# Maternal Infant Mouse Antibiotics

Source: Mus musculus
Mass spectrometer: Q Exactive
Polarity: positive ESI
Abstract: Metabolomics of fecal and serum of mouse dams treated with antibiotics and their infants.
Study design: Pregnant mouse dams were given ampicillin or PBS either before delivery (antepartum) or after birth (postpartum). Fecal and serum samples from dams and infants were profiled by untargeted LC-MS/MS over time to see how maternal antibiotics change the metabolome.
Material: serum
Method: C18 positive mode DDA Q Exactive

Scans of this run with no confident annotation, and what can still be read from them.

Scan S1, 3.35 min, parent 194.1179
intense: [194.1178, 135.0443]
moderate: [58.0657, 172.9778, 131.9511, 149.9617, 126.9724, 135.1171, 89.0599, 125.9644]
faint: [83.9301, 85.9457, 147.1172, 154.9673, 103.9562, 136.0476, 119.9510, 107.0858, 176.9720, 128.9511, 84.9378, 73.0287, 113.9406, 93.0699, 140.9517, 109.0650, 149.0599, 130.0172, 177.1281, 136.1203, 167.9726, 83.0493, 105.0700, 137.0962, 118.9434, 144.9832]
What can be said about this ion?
Tentative composition C11H16NO2+. (p = 0.66).
Assigned peaks: 58.0657 C3H8N+ | 73.0287 C3H5O2+ | 93.0699 C7H9+ | 107.0858 C8H11+ (loss of C3H5NO2) | 109.0650 C7H9O+ (loss of C4H7NO) | 135.0443 C8H7O2+ (loss of C3H9N) | 135.1171 C10H15+ (loss of CHNO2) | 149.0599 C9H9O2+ (loss of C2H7N) | 194.1178 C11H16NO2+ precursor
Ranked candidates for C11H16NO2 [M]+: (3-carboxyphenyl)methyl-trimethylazanium, C[N+](C)(C)Cc1cccc(C(=O)O)c1 (0.35) | (4-carboxyphenyl)methyl-trimethylazanium, C[N+](C)(C)Cc1ccc(C(=O)O)cc1 (0.05) | not listed (0.60)

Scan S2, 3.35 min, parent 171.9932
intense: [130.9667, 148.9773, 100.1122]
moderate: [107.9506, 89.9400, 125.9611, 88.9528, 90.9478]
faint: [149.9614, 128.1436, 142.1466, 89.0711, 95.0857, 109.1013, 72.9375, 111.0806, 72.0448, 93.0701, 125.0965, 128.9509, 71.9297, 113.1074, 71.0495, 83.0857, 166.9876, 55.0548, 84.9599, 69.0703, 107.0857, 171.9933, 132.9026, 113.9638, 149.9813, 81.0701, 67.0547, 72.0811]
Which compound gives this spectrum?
Reads as inorganic or metal-containing ion. (p = 0.80)

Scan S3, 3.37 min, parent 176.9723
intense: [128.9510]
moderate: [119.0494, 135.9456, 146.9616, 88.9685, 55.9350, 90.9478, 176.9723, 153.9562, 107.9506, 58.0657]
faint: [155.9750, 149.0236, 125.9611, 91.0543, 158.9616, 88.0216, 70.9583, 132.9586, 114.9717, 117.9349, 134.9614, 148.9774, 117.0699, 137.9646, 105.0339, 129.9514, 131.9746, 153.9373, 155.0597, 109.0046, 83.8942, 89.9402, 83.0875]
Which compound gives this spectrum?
Reads as inorganic or metal-containing ion. (p = 0.80)

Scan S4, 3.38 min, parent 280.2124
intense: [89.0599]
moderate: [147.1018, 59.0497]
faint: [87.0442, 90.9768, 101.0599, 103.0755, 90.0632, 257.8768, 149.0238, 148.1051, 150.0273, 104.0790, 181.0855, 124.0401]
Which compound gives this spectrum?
Tentative composition C13H30NO5+. (p = 0.51).
Assigned peaks: 59.0497 C3H7O+ | 87.0442 C4H7O2+ | 89.0599 C4H9O2+ | 101.0599 C5H9O2+ | 103.0755 C5H11O2+ | 147.1018 C7H15O3+

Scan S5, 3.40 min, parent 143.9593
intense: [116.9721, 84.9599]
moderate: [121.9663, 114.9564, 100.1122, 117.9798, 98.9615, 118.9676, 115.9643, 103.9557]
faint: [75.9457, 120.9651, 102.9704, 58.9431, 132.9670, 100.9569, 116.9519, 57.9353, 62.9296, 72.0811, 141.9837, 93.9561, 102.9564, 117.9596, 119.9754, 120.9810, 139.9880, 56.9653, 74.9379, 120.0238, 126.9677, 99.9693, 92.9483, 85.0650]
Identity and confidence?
Reads as inorganic or metal-containing ion. (p = 0.80)

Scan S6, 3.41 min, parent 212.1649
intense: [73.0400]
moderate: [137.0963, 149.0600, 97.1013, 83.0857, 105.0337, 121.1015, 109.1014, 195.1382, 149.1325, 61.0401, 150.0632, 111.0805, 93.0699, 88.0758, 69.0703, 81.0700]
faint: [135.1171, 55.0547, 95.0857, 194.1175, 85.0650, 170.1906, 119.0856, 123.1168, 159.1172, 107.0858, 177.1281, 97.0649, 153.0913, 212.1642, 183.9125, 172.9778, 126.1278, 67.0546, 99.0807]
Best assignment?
Ion formula C12H22NO2+; adduct and structure open. This scan alone may not settle the call. (p = 0.91).
Assigned peaks: 55.0547 C4H7+ | 67.0546 C5H7+ | 69.0703 C5H9+ | 81.0700 C6H9+ | 83.0857 C6H11+ | 85.0650 C5H9O+ | 93.0699 C7H9+ | 95.0857 C7H11+ | 97.0649 C6H9O+ | 97.1013 C7H13+ | 99.0807 C6H11O+ | 105.0337 C7H5O+ | 107.0858 C8H11+ | 109.1014 C8H13+ | 111.0805 C7H11O+ | 119.0856 C9H11+ (loss of C3H11NO2) | 121.1015 C9H13+ (loss of C3H9NO2) | 123.1168 C9H15+ (loss of C3H7NO2) | 135.1171 C10H15+ (loss of C2H7NO2) | 137.0963 C9H13O+ (loss of C3H9NO) | 149.1325 C11H17+ (loss of CH5NO2) | 153.0913 C9H13O2+ (loss of C3H9N) | 159.1172 C12H15+ (loss of 2 H2O + NH3) | 177.1281 C12H17O+ (loss of H2O + NH3) | 195.1382 C12H19O2+ (loss of NH3) | 212.1642 C12H22NO2+ precursor

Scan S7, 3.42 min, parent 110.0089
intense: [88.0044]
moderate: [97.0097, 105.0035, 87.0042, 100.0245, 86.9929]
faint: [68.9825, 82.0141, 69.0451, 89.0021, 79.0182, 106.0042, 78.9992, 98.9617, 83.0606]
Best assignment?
Probably not a sample metabolite as such: magnesium adduct ion, MgC3H4NO2+. This scan alone may not settle the call. (p = 0.94)

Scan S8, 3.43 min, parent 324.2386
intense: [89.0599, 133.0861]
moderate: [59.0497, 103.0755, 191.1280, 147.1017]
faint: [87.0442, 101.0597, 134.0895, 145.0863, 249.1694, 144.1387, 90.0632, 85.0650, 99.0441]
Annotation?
Likely formula C15H30O6 ([M+NH4]+, ion C15H34NO6+). (p = 0.86).
Assigned peaks: 59.0497 C3H7O+ | 87.0442 C4H7O2+ | 89.0599 C4H9O2+ | 101.0597 C5H9O2+ | 103.0755 C5H11O2+ | 133.0861 C6H13O3+ | 147.1017 C7H15O3+ | 191.1280 C9H19O4+
